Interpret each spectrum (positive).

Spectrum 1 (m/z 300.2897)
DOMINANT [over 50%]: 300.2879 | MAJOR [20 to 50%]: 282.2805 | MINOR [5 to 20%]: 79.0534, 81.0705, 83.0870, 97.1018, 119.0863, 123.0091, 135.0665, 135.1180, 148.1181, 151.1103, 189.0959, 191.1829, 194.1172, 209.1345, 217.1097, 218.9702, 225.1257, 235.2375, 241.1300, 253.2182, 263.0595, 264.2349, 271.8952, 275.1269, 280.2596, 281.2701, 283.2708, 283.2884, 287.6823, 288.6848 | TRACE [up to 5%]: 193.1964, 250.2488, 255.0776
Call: Composition C18H38NO2+; not identified further. tR 396 s.

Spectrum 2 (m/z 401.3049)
DOMINANT [over 50%]: 383.2936 [C26H39O2+ loss of H2O], 401.3042 [C26H41O3+ (precursor)] | MAJOR [20 to 50%]: 337.2513 [C24H33O+ loss of C2H8O2], 355.2625 [C24H35O2+ loss of C2H6O], 384.2990 | MINOR [5 to 20%]: 101.0585 [C5H9O2+], 119.0845 [C9H11+], 121.1019, 131.0857 [C10H11+], 133.1001 [C10H13+], 145.1010 [C11H13+], 147.1171 [C11H15+], 159.1166 [C12H15+], 161.1310, 173.1319 [C13H17+], 175.1093, 185.1320 [C14H17+], 199.1483 [C15H19+], 213.1662, 221.1521 [C14H21O2+], 223.1677 [C14H23O2+], 227.1747, 235.1706, 241.1629, 275.2031, 319.2366, 338.2552, 371.2958 | TRACE [up to 5%]: 163.1488, 175.1446, 177.1298, 191.1452, 309.2603, 331.3066, 385.2944, 399.3182
Call: [M+H-2H2O]+ of C26H44O5; a weak lead is CCOC(=O)CCC(C)C1CCC2C3C(O)C(O)C4CC(O)CCC4(C)C3CCC12C or something close to it. tR 390 s.
Candidates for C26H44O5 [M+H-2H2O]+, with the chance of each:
- CCOC(=O)CCC(C)C1CCC2C3C(O)C(O)C4CC(O)CCC4(C)C3CCC12C (40%)
- something else (60%)

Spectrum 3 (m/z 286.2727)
DOMINANT [over 50%]: 268.2638 [C17H34NO+ loss of H2O] | MAJOR [20 to 50%]: 238.2540, 269.2610 | MINOR [5 to 20%]: 79.0417, 84.0830, 85.1003 [C6H13+], 88.0727, 109.0997, 132.9980, 133.1017 [C10H13+], 149.9586, 183.1761, 193.0895, 203.1042, 209.1353, 224.1498, 227.0419, 269.2152, 270.2608, 286.2699 | TRACE [up to 5%]: 81.0689 [C6H9+], 85.0615, 107.0623, 109.0797, 149.0900, 191.0869, 235.0895, 245.1277, 281.9640
Call: Likely formula C17H35NO2 ([M+H]+, ion C17H36NO2+). tR 388 s.

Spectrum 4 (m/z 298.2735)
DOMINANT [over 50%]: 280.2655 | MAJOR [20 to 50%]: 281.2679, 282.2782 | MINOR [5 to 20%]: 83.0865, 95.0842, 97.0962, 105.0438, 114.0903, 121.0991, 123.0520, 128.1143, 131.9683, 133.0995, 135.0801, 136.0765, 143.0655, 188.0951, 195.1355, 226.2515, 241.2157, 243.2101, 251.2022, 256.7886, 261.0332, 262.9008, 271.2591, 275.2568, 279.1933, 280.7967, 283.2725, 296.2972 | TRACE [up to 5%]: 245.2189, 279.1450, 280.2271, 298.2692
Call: Composition C18H36NO2+; not identified further. tR 395 s.

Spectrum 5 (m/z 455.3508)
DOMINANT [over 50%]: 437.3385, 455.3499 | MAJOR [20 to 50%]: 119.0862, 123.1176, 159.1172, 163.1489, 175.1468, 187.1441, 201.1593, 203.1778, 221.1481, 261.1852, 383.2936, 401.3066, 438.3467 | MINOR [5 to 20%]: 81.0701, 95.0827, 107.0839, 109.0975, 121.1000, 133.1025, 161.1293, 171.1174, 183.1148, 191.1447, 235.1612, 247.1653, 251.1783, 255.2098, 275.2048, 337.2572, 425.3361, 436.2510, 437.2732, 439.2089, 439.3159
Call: Composition C30H47O3+; not identified further. tR 390 s.

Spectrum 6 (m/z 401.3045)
DOMINANT [over 50%]: 383.2936 [C26H39O2+ loss of H2O], 401.3032 [C26H41O3+ (precursor)] | MAJOR [20 to 50%]: 159.1170 [C12H15+], 161.1312 [C12H17+], 337.2503 [C24H33O+ loss of C2H8O2] | MINOR [5 to 20%]: 81.0695 [C6H9+], 117.0689 [C9H9+], 119.0849 [C9H11+], 123.0810 [C8H11O+], 129.0694 [C10H9+], 129.0902 [C7H13O2+], 131.0853 [C10H11+], 133.1031, 135.1151, 145.0990, 147.1161 [C11H15+], 149.0949 [C10H13O+], 149.1324 [C11H17+], 162.1395 [C12H18+•], 171.1183, 173.1305, 175.1093, 175.1483 [C13H19+], 181.1162, 189.1206, 203.1496, 211.1437, 213.1606, 223.1678 [C14H23O2+], 264.1709, 293.2203, 355.2591, 356.2731, 367.2595, 371.3010, 384.2996
Call: [M+H-2H2O]+ of C26H44O5; a weak lead is CCOC(=O)CCC(C)C1CCC2C3C(O)C(O)C4CC(O)CCC4(C)C3CCC12C or something close to it. Class: Steroids and steroid derivatives. tR 392 s.
Candidates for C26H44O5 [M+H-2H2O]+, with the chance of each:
- CCOC(=O)CCC(C)C1CCC2C3C(O)C(O)C4CC(O)CCC4(C)C3CCC12C (40%)
- something else (60%)

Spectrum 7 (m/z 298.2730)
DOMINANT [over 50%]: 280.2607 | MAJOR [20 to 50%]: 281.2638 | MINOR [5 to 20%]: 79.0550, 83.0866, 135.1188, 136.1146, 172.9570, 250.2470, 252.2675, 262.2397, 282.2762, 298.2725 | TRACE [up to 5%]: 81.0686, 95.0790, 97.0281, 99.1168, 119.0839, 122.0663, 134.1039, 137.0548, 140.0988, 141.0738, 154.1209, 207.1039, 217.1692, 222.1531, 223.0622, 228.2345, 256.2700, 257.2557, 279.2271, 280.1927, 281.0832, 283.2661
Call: Ion formula probably C18H36NO2+. tR 394 s.

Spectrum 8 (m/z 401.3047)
DOMINANT [over 50%]: 383.2946 [C26H39O2+ loss of H2O], 401.3034 [C26H41O3+ (precursor)] | MAJOR [20 to 50%]: 337.2500 [C24H33O+ loss of C2H8O2], 355.2635 [C24H35O2+ loss of C2H6O], 384.2971 | MINOR [5 to 20%]: 81.0697 [C6H9+], 101.0581, 133.1006 [C10H13+], 135.1155 [C10H15+], 145.0997, 147.1168 [C11H15+], 159.1145, 161.1328 [C12H17+], 171.1160 [C13H15+], 173.1332, 177.1291, 199.1496, 209.1306, 213.1628 [C16H21+], 227.1831, 295.2410 [C22H31+], 309.2547, 319.2409 [C24H31+ loss of C2H10O3], 338.2535, 341.2426, 356.2662, 371.2927 [C25H39O2+ loss of CH2O] | TRACE [up to 5%]: 95.0852 [C7H11+], 119.0863 [C9H11+], 131.0842, 149.1303, 187.1479 [C14H19+], 189.1288, 201.1664, 214.1690, 255.1733 [C18H23O+]
Call: [M+H-2H2O]+ of C26H44O5; a weak lead is CCOC(=O)CCC(C)C1CCC2C3C(O)C(O)C4CC(O)CCC4(C)C3CCC12C or something close to it. tR 391 s.
Candidates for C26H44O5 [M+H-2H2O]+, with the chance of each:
- CCOC(=O)CCC(C)C1CCC2C3C(O)C(O)C4CC(O)CCC4(C)C3CCC12C (40%)
- something else (60%)

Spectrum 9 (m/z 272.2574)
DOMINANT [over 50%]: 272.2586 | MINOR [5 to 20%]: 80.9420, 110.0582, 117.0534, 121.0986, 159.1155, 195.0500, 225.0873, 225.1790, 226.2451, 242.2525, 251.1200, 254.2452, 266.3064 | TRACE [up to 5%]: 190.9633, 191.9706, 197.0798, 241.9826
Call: Ion formula probably C16H34NO2+. tR 389 s.

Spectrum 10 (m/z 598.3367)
DOMINANT [over 50%]: 162.0547, 208.0606 | MAJOR [20 to 50%]: 355.2627 | MINOR [5 to 20%]: 159.1148, 163.0583, 190.0486, 199.1455, 209.0626, 356.2650, 580.3199 | TRACE [up to 5%]: 119.0893, 146.0594, 151.1397, 165.1036, 173.1292, 189.8787, 199.1134, 210.0623, 227.1775, 240.1833, 245.1514, 247.1698, 279.2204, 287.2034, 319.2431, 334.2566, 372.2673, 401.3062, 458.2821, 562.3150, 565.3332, 575.2181
Call: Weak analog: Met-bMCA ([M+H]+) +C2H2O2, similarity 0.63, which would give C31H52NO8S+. tR 391 s.

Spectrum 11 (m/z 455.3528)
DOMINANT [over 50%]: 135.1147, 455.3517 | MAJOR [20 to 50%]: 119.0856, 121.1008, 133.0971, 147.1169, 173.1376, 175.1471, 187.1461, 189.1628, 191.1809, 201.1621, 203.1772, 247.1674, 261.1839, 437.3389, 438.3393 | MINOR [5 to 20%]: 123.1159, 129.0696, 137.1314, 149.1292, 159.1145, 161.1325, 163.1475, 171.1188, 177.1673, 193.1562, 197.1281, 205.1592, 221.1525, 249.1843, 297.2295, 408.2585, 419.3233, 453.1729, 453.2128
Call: Composition C30H47O3+; not identified further. tR 388 s.

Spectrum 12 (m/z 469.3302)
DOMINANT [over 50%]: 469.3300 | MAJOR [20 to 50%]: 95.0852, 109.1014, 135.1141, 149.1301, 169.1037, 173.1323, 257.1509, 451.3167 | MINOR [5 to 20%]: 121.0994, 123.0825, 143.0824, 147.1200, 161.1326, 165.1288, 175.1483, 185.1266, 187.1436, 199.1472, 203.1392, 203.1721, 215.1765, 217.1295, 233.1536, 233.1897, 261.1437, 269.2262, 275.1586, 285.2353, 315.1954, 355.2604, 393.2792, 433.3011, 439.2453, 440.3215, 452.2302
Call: Ion formula probably C30H45O4+. tR 390 s.

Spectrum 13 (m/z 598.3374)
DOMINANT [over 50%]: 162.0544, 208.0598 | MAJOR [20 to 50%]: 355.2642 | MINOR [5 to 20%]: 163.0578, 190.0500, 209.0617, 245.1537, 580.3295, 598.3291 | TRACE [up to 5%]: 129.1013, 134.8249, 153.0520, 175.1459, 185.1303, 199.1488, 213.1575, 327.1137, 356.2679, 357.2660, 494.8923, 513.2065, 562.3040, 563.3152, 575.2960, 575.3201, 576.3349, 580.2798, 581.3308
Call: Unknown. tR 388 s.

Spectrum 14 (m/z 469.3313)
DOMINANT [over 50%]: 285.2414 [C17H33O3+], 469.3329 [C30H45O4+ (precursor)] | MINOR [5 to 20%]: 88.0368, 95.0853 [C7H11+], 98.9817, 106.0513, 109.1016 [C8H13+], 111.1158 [C8H15+], 121.0992, 131.0856 [C10H11+], 145.1041, 155.0063, 158.1133, 158.9765, 159.1134, 163.1475 [C12H19+], 171.1179, 173.0181, 174.1361, 183.1146, 193.1653, 197.1845, 199.1461, 205.1561, 207.1796, 269.1544 [C18H21O2+], 286.2427, 298.2312, 317.2181, 355.2646, 365.2108, 405.3387, 411.2772, 451.3224, 452.2494, 452.3074
Call: Ion formula probably C30H45O4+. tR 391 s.

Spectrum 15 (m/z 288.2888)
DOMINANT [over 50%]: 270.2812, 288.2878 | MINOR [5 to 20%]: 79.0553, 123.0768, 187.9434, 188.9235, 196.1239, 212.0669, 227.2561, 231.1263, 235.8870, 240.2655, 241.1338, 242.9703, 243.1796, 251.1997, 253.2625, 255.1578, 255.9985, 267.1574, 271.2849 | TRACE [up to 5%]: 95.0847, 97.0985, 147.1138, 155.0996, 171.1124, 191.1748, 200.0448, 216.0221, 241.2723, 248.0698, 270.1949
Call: Ion formula probably C17H38NO2+. tR 395 s.

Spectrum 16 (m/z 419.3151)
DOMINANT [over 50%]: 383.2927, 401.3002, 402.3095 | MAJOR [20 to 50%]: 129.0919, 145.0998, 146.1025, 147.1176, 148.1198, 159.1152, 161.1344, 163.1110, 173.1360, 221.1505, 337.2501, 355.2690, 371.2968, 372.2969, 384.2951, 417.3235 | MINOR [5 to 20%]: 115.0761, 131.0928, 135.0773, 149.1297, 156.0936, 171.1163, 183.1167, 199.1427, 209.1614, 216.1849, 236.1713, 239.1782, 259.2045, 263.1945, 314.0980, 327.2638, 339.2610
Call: Composition C26H43O4+; not identified further. Much of the strong signal is not assigned to this ion. tR 392 s.

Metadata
Organism: Mus musculus
Acquired on: maXis
Health: autism spectrum disorder model
Study: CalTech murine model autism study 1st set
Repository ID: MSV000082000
